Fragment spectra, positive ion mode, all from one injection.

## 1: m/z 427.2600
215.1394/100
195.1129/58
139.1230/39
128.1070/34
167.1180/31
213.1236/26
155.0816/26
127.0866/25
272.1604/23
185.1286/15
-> Tentative formulas, best first: C25H35N2O4+ (87% of fragment height). The first would be C25H34N2O4 as [M+H]+. If C25H35N2O4+: main product ions: 215.1394 C10H19N2O3+, 213.1236 C10H17N2O3+, 195.1129 C10H15N2O2+, 185.1286 C9H17N2O2+, 167.1180 C9H15N2O+, 155.0816 C7H11N2O2+, 139.1230 C8H15N2+, 128.1070 C7H14NO+, 127.0866 C6H11N2O+. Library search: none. Observed at 129 s.

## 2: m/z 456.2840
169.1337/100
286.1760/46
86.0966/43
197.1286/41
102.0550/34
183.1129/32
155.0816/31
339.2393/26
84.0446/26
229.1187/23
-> Fragments with one fitting formula: 169.1337 C9H17N2O+, 155.0816 C7H11N2O2+, 102.0550 C4H8NO2+, 86.0966 C5H12N+, 84.0446 C4H6NO+. Commonly read as 86.0966 (leucine or isoleucine immonium), 84.0446 (glutamate or glutamine fragment), though other structures fit. No formula scored well. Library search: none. Observed at 116 s.

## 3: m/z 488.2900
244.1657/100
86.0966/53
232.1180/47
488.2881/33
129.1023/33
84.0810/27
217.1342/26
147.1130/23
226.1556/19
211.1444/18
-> Fragments with one fitting formula: 147.1130 C6H15N2O2+, 129.1023 C6H13N2O+, 86.0966 C5H12N+, 84.0810 C5H10N+. Commonly read as 86.0966 (leucine or isoleucine immonium), 84.0810 (lysine or pipecolate immonium), though other structures fit. No formula scored well. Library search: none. Observed at 131 s.

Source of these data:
Source: Bacillus cereus
Mass spectrometer: Q Exactive
Preparation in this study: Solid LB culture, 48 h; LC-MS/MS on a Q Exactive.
Genotype: cesD mutant
Time: 48 h
Strain: AH187
Medium: LB agar
Title: Baccereus
Repository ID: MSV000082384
